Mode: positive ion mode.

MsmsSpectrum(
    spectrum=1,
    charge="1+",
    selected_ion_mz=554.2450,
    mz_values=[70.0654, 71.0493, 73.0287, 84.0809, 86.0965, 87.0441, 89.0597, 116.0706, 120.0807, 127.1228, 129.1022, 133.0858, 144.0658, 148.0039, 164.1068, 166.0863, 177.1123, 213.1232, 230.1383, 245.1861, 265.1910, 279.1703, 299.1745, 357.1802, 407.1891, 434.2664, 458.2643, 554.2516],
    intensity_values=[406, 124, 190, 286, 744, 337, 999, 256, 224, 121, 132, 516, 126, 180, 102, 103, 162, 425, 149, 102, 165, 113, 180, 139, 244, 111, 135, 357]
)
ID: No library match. Formula: undetermined. Losses from the precursor: C12H20O10 to 230.1383. By mass alone: 144.0658 C6H10NO3+, 129.1022 C6H13N2O+, 127.1228 C7H15N2+, 120.0807 C8H10N+, 116.0706 C5H10NO2+, 89.0597 C4H9O2+, 87.0441 C4H7O2+, 86.0965 C5H12N+, 84.0809 C5H10N+, 73.0287 C3H5O2+, 71.0493 C4H7O+, 70.0654 C4H8N+. Observed at 3.6 min.

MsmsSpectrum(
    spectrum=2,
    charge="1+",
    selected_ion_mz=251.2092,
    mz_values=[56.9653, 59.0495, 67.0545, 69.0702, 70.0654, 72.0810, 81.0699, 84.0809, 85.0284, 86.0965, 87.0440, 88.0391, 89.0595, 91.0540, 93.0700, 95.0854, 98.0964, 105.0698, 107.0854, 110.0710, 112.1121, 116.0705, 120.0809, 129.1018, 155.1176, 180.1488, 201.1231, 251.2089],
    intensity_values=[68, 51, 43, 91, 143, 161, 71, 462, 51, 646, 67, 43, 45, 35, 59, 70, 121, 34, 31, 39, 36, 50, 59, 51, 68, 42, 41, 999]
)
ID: Likely formula C13H28N2O ([M+Na]+, ion C13H28N2NaO+). This ion alone may not settle the call. Confidence 0.87. Observed at 3.7 min.
Annotated peaks: 59.0495 = C3H7O+; 67.0545 = C5H7+; 69.0702 = C5H9+; 70.0654 = C4H8N+; 72.0810 = C4H10N+; 81.0699 = C6H9+; 84.0809 = C5H10N+; 86.0965 = C5H12N+; 91.0540 = C7H7+; 93.0700 = C7H9+; 95.0854 = C7H11+; 98.0964 = C6H12N+; 105.0698 = C8H9+; 107.0854 = C8H11+; 112.1121 = C7H14N+; 129.1018 = C6H13N2O+; 251.2089 = C13H28N2NaO+ (precursor)

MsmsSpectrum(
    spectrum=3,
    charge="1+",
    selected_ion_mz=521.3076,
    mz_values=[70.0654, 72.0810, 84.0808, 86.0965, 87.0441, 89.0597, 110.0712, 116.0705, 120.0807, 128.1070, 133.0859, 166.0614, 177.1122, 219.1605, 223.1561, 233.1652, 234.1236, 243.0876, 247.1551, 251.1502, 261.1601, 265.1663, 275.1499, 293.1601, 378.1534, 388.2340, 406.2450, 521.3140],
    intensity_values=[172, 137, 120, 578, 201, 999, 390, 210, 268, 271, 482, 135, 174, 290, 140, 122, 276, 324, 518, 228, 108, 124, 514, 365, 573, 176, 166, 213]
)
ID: Likely formula C25H40N6O6 ([M+H]+, ion C25H41N6O6+). Confidence 0.76. Observed at 3.7 min.
Annotated peaks: 70.0654 = C4H8N+; 72.0810 = C4H10N+; 84.0808 = C5H10N+; 86.0965 = C5H12N+; 87.0441 = C4H7O2+; 110.0712 = C5H8N3+; 116.0705 = C5H10NO2+; 120.0807 = C8H10N+; 128.1070 = C7H14NO+; 166.0614 = C7H8N3O2+; 219.1605 = C12H19N4+; 223.1561 = C11H19N4O+; 233.1652 = C14H21N2O+; 234.1236 = C12H16N3O2+; 243.0876 = C12H11N4O2+; 251.1502 = C12H19N4O2+; 261.1601 = C15H21N2O2+; 265.1663 = C13H21N4O2+; 293.1601 = C14H21N4O3+; 378.1534 = C17H22N4O6+•; 388.2340 = C20H30N5O3+; 406.2450 = C20H32N5O4+; 521.3140 = C25H41N6O6+ (precursor)

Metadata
Sample origin: Homo sapiens
Mass spectrometer: Q Exactive
Study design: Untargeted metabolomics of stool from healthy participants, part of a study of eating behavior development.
Method: C18 RP-UHPLC, Q Exactive, positive mode
Material: stool
Extract: ethanol-water (9:1)
Clinical group: healthy
Data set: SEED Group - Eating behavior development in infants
Keywords: Metabolomics
Accession: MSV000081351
